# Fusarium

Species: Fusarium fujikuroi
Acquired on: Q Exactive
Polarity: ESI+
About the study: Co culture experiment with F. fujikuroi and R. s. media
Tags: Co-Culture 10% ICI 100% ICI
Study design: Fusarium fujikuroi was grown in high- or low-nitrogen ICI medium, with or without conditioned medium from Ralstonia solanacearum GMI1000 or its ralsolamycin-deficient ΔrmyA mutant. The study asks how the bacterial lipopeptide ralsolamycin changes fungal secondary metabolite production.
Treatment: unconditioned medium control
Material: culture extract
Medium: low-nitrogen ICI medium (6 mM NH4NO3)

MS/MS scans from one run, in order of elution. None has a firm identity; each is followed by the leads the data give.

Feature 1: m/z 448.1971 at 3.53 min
170.045: 0.13 C7H8NO4+
199.112: 0.07 C14H15O+
209.096: 0.06 C15H13O+
227.107: 0.28 C15H15O2+
255.102: 1.00 C16H15O3+ loss of C7H15NO5
256.105: 0.20
287.128: 0.42 C17H19O4+ loss of C6H11NO4
288.132: 0.08
297.112: 0.06 C18H17O4+ loss of C5H13NO4
327.122: 0.06
334.144: 0.07 C21H20NO3+ loss of C2H10O5
352.155: 0.09 C21H22NO4+ loss of C2H8O4
362.139: 0.06 C22H20NO4+ loss of CH10O4
363.121: 0.09
369.170: 0.05 C22H25O5+ loss of CH5NO3
380.149: 0.16 C22H22NO5+ loss of CH8O3
384.181: 0.09 C22H26NO5+ loss of CH2O2 + H2O
398.160: 0.05 C22H24NO6+ loss of CH6O2
Ion C23H30NO8+, likely [M+H]+ of C23H29NO8; structure open. This scan alone may not settle the call. (p = 0.74)

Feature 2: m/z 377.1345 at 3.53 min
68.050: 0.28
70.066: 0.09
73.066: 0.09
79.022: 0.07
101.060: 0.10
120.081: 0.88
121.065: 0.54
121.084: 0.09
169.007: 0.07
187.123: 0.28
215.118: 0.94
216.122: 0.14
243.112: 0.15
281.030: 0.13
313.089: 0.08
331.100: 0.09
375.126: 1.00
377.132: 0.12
Fragments with one fitting formula: 121.065 C8H9O+, 120.081 C8H10N+, 101.060 C5H9O2+, 68.050 C4H6N+.

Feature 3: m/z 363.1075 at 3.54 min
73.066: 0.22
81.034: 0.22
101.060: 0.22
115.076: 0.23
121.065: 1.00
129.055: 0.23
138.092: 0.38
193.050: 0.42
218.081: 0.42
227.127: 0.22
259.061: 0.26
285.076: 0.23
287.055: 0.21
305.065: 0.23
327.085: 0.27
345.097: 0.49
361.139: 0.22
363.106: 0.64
Fragments with one fitting formula: 138.092 C8H12NO+, 129.055 C6H9O3+, 121.065 C8H9O+, 115.076 C6H11O2+, 101.060 C5H9O2+, 81.034 C5H5O+.

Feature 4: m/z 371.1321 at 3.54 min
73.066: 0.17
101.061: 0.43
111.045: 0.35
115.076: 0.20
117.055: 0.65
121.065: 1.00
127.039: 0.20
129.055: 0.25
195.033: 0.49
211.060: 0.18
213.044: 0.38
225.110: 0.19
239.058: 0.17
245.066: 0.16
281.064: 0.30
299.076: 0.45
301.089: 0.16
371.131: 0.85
Fragments with one fitting formula: 129.055 C6H9O3+, 127.039 C6H7O3+, 121.065 C8H9O+, 117.055 C5H9O3+, 111.045 C6H7O2+, 101.061 C5H9O2+, 73.066 C4H9O+.

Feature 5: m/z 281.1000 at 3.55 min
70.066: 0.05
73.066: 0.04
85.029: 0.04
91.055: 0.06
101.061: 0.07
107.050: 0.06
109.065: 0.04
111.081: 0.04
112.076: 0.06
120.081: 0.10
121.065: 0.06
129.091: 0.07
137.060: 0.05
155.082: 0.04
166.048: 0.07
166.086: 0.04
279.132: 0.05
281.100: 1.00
Fragments with one fitting formula: 155.082 C7H11N2O2+, 129.091 C7H13O2+, 121.065 C8H9O+, 120.081 C8H10N+, 112.076 C6H10NO+, 111.081 C7H11O+, 109.065 C7H9O+, 107.050 C7H7O+, 101.061 C5H9O2+, 91.055 C7H7+, 85.029 C4H5O2+, 73.066 C4H9O+.

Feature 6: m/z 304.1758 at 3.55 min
71.050: 0.25 C4H7O+
72.082: 0.54 C4H10N+
73.066: 0.30 C4H9O+
79.022: 0.34
86.097: 0.23 C5H12N+
87.045: 0.25 C4H7O2+
101.024: 0.17 C4H5O3+
101.060: 0.30 C5H9O2+
113.060: 1.00 C6H9O2+ loss of C8H17NO4
117.055: 0.17 C5H9O3+ loss of C9H17NO3
118.087: 0.20 C5H12NO2+ loss of C9H14O4
120.081: 0.21 C8H10N+ loss of C6H16O6
121.065: 0.18 C8H9O+ loss of C6H17NO5
130.066: 0.21 C9H8N+ loss of C5H18O6
135.081: 0.19 C9H11O+ loss of C5H15NO5
143.071: 0.31 C7H11O3+ loss of C7H15NO3
191.071: 0.28 C11H11O3+ loss of C3H15NO3
257.092: 0.35
Ion formula probably C14H26NO6+. (p = 0.86).
Candidates for C14H22O6 [M+NH4]+, with the chance of each: C=C(C)C(=O)OCCOCCOCCOC(=O)C(=C)C, p=0.19; none of these, p=0.81

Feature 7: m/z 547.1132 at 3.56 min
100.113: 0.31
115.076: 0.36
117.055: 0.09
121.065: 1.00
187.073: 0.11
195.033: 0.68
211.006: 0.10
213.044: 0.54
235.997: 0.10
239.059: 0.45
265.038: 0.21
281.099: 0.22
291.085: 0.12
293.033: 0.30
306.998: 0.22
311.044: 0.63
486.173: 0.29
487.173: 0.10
Fragments with one fitting formula: 121.065 C8H9O+, 117.055 C5H9O3+, 115.076 C6H11O2+, 100.113 C6H14N+.

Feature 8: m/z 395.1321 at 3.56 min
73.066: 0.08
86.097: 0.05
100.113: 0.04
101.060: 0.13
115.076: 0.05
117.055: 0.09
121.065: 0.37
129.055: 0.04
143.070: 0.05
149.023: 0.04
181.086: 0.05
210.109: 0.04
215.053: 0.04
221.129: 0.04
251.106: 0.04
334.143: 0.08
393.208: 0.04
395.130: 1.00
Fragments with one fitting formula: 129.055 C6H9O3+, 121.065 C8H9O+, 117.055 C5H9O3+, 115.076 C6H11O2+, 101.060 C5H9O2+, 100.113 C6H14N+, 86.097 C5H12N+.

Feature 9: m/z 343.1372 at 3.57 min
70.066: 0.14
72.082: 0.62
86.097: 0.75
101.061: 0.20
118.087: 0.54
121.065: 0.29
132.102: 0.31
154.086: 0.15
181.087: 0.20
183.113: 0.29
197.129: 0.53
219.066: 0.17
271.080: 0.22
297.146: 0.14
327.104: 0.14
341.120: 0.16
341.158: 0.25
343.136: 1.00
Fragments with one fitting formula: 132.102 C6H14NO2+, 121.065 C8H9O+, 118.087 C5H12NO2+, 101.061 C5H9O2+, 86.097 C5H12N+, 70.066 C4H8N+.

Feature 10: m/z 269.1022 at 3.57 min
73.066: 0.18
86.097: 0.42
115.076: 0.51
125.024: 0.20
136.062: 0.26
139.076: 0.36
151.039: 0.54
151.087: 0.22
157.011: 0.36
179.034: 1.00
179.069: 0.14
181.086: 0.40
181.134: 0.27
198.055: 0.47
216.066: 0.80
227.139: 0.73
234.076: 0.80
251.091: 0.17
Fragments with one fitting formula: 125.024 C6H5O3+, 115.076 C6H11O2+, 86.097 C5H12N+, 73.066 C4H9O+.

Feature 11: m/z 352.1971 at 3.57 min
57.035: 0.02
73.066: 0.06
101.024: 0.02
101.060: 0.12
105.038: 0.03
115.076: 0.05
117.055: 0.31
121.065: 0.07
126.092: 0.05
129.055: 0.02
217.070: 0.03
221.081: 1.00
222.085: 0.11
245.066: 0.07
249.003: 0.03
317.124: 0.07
Fragments with one fitting formula: 121.065 C8H9O+, 117.055 C5H9O3+, 101.060 C5H9O2+, 73.066 C4H9O+.

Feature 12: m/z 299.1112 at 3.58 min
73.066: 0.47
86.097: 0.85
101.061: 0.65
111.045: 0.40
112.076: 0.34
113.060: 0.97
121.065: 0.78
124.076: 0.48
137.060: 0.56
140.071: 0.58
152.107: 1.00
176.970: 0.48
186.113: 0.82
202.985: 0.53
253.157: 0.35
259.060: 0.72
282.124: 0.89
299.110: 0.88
Mass differences fit C6H10O5 to 137.060. Fragments with one fitting formula: 124.076 C7H10NO+, 121.065 C8H9O+, 113.060 C6H9O2+, 112.076 C6H10NO+, 111.045 C6H7O2+, 101.061 C5H9O2+, 86.097 C5H12N+, 73.066 C4H9O+.

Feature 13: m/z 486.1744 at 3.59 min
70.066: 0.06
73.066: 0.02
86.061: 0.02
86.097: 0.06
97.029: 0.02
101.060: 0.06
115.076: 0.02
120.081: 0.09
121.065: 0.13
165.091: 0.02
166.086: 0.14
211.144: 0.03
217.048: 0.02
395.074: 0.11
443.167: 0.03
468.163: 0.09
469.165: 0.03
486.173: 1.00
Fragments with one fitting formula: 121.065 C8H9O+, 120.081 C8H10N+, 115.076 C6H11O2+, 101.060 C5H9O2+, 97.029 C5H5O2+, 86.097 C5H12N+, 86.061 C4H8NO+, 73.066 C4H9O+, 70.066 C4H8N+.

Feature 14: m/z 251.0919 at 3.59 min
73.066: 0.04 C4H9O+ loss of C9H6O4
86.097: 0.04
89.024: 0.03
97.102: 0.03
121.029: 0.07 C7H5O2+ loss of C6H10O3
131.071: 0.02
151.039: 0.91 C8H7O3+ loss of C5H8O2
152.042: 0.08
179.034: 1.00 C9H7O4+ loss of C4H8O
180.038: 0.10
197.045: 0.04
198.056: 0.03
211.144: 0.12
216.066: 0.04
234.076: 0.03
235.108: 0.49
251.091: 0.22 C13H15O5+ precursor
Ion formula probably C13H15O5+. This ion alone may not settle the call. (p = 0.63)

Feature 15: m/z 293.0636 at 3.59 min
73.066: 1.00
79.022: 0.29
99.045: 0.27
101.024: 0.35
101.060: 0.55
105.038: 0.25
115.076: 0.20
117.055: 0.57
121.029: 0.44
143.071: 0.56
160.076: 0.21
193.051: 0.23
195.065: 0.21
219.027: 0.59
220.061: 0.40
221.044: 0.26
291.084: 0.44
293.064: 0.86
Fragments with one fitting formula: 143.071 C7H11O3+, 117.055 C5H9O3+, 115.076 C6H11O2+, 101.060 C5H9O2+, 101.024 C4H5O3+, 99.045 C5H7O2+, 73.066 C4H9O+. Tentative formulas, best first: C12H14NaO7+ (73% of fragment height).

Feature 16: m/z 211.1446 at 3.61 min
70.066: 0.17 C4H8N+ loss of C7H11NO2
72.082: 0.03 C4H10N+ loss of C7H9NO2
85.029: 0.02 C4H5O2+ loss of C7H14N2
86.097: 0.29 C5H12N+ loss of C6H7NO2
98.061: 0.05 C5H8NO+ loss of C6H11NO
114.092: 0.02 C6H12NO+ loss of C5H7NO
120.081: 0.28 C8H10N+ loss of C3H9NO2
121.085: 0.10
127.039: 0.05
135.081: 0.03 C9H11O+ loss of C2H8N2O
139.076: 0.06 C8H11O2+ loss of C3H8N2
153.018: 0.03
155.154: 0.02 C9H19N2+ loss of C2O2
166.086: 0.07 C9H12NO2+ loss of C2H7N
167.090: 0.03
168.138: 0.02 C10H18NO+ loss of HNCO
183.150: 0.11 C10H19N2O+ loss of CO
211.144: 1.00 C11H19N2O2+ precursor
Likely Cyclo(proline-leucine), CC(C)CC1NC(=O)C2CCCN2C1=O or a close isomer (C11H18N2O2, [M+H]+). Likely class: Carboxylic acids and derivatives. (p = 0.80).
Candidates for C11H18N2O2 [M+H]+, with the chance of each: Cyclo(proline-leucine), CC(C)CC1NC(=O)C2CCCN2C1=O, p=0.44; none of these, p=0.56

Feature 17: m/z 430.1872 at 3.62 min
170.045: 0.19 C7H8NO4+
199.112: 0.10 C14H15O+
227.107: 0.28 C15H15O2+
228.111: 0.05
255.102: 1.00 C16H15O3+ loss of C7H13NO4
256.105: 0.17
259.061: 0.06 C14H11O5+ loss of C9H17NO2
287.128: 0.32 C17H19O4+ loss of C6H9NO3
288.132: 0.07
297.112: 0.05 C18H17O4+ loss of C5H11NO3
299.092: 0.05 C17H15O5+ loss of C6H13NO2
327.123: 0.05 C19H19O5+ loss of C4H9NO2
334.144: 0.05 C21H20NO3+ loss of C2H8O4
352.154: 0.07 C21H22NO4+ loss of C2H6O3
363.121: 0.05
380.149: 0.09 C22H22NO5+ loss of CH6O2
384.182: 0.06 C22H26NO5+ loss of CH2O2
398.159: 0.05 C22H24NO6+ loss of CH4O
Ion C23H28NO7+, likely [M+H]+ of C23H27NO7; structure open. (p = 0.82)

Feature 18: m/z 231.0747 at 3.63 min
55.055: 0.06 C4H7+ loss of C6H5N2NaO3
69.071: 0.08 C5H9+ loss of C5H3N2NaO3
71.050: 0.08 C4H7O+ loss of C6H5N2NaO2
73.066: 0.11 C4H9O+ loss of C6H3N2NaO2
84.082: 1.00 C5H10N+ loss of C5H2NNaO3
85.085: 0.14
86.097: 0.20
89.024: 0.11 C3H5O3+ loss of C7H7N2Na
97.102: 0.21
101.024: 0.09 C4H5O3+ loss of C6H7N2Na
101.061: 0.16 C5H9O2+ loss of C5H3N2NaO
111.045: 0.06 C6H7O2+ loss of C4H5N2NaO
111.081: 0.10 C7H11O+ loss of C3HN2NaO2
113.060: 0.10 C6H9O2+ loss of C4H3N2NaO
115.039: 0.12 C5H7O3+ loss of C5H5N2Na
170.027: 0.08
186.005: 0.06
188.069: 0.13 C9H11NNaO2+ loss of HNCO
[M+Na]+ of C10H12N2O3; best candidate, uncertain: N-carbamoylphenylalanine, NC(=O)NC(Cc1ccccc1)C(=O)O. This ion alone may not settle the call. (p = 0.64)

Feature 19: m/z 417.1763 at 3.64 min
86.097: 0.11 C5H12N+
101.060: 0.12 C5H9O2+
115.076: 0.15 C6H11O2+
117.055: 0.13 C5H9O3+
120.081: 0.48 C8H10N+
121.065: 0.18 C8H9O+
151.039: 0.10 C8H7O3+
163.087: 0.13 C9H11N2O+
166.086: 1.00 C9H12NO2+
167.089: 0.08
181.086: 0.09 C10H13O3+
245.092: 0.08 C13H13N2O3+ loss of C7H12N2O3
255.102: 0.12 C16H15O3+ loss of C4H10N4O3
297.112: 0.10
313.126: 0.10
372.167: 0.24
415.156: 0.08
417.176: 0.26 C20H25N4O6+ precursor
Ion formula probably C20H25N4O6+. (p = 0.80).
Candidates for C10H12N2O3 [2M+H]+, with the chance of each: N-carbamoylphenylalanine, NC(=O)NC(Cc1ccccc1)C(=O)O, p=0.30; none of these, p=0.70

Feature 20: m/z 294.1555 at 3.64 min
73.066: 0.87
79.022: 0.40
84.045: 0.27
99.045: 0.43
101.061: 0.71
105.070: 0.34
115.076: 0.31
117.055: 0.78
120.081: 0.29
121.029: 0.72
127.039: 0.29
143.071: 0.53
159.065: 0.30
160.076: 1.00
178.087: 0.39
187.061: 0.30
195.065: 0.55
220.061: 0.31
Tentative formulas, best first: C12H24NO7+ (83% of fragment height). Under C12H24NO7+: peaks explained: 195.065 C10H11O4+, 178.087 C10H12NO2+, 160.076 C10H10NO+, 159.065 C7H11O4+, 143.071 C7H11O3+, 127.039 C6H7O3+, 121.029 C7H5O2+, 117.055 C5H9O3+, 115.076 C6H11O2+, 105.070 C8H9+, 101.061 C5H9O2+, 99.045 C5H7O2+, 73.066 C4H9O+.

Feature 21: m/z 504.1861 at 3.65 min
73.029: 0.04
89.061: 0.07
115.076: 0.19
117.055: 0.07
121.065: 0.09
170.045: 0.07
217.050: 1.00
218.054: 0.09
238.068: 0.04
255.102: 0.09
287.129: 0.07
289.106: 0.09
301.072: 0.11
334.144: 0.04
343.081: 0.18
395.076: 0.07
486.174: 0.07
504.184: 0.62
Fragments with one fitting formula: 121.065 C8H9O+, 117.055 C5H9O3+, 115.076 C6H11O2+, 89.061 C4H9O2+.

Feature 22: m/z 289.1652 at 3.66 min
71.050: 0.23 C4H7O+
73.066: 0.63 C4H9O+
83.050: 0.06 C5H7O+
99.045: 1.00 C5H7O2+ loss of C9H18O4
101.024: 0.11 C4H5O3+ loss of C10H20O3
101.060: 0.31 C5H9O2+ loss of C9H16O4
113.060: 0.06 C6H9O2+ loss of C8H16O4
117.055: 0.45 C5H9O3+ loss of C9H16O3
125.024: 0.07 C6H5O3+ loss of C8H20O3
127.039: 0.16 C6H7O3+ loss of C8H18O3
145.050: 0.62 C6H9O4+ loss of C8H16O2
171.102: 0.09 C9H15O3+ loss of C5H10O3
199.097: 0.18 C10H15O4+ loss of C4H10O2
217.072: 0.06 C9H13O6+ loss of C5H12
217.107: 0.14 C10H17O5+ loss of C4H8O
227.128: 0.07 C12H19O4+ loss of C2H6O2
241.097: 0.07
289.164: 0.07 C14H25O6+ precursor
Ion formula probably C14H25O6+. (p = 0.65)

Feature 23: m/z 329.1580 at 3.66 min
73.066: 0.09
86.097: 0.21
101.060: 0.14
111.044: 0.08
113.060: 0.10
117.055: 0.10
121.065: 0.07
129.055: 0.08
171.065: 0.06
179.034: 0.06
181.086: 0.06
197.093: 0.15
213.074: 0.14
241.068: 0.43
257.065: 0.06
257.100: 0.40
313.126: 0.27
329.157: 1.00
Fragments with one fitting formula: 129.055 C6H9O3+, 121.065 C8H9O+, 117.055 C5H9O3+, 113.060 C6H9O2+, 111.044 C6H7O2+, 101.060 C5H9O2+, 86.097 C5H12N+, 73.066 C4H9O+.

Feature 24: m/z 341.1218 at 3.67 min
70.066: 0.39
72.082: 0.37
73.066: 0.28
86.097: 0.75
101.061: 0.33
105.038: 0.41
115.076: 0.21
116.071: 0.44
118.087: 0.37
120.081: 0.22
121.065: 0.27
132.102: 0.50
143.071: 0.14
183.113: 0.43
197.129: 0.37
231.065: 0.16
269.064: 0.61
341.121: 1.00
Fragments with one fitting formula: 132.102 C6H14NO2+, 121.065 C8H9O+, 120.081 C8H10N+, 118.087 C5H12NO2+, 116.071 C5H10NO2+, 115.076 C6H11O2+, 101.061 C5H9O2+, 86.097 C5H12N+, 73.066 C4H9O+, 72.082 C4H10N+.

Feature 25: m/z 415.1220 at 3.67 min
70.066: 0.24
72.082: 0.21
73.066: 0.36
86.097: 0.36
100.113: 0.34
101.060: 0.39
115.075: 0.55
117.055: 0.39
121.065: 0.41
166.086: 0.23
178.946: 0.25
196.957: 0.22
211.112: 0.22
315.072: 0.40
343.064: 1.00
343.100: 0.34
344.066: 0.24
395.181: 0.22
Fragments with one fitting formula: 121.065 C8H9O+, 117.055 C5H9O3+, 101.060 C5H9O2+, 100.113 C6H14N+, 86.097 C5H12N+, 72.082 C4H10N+, 70.066 C4H8N+.
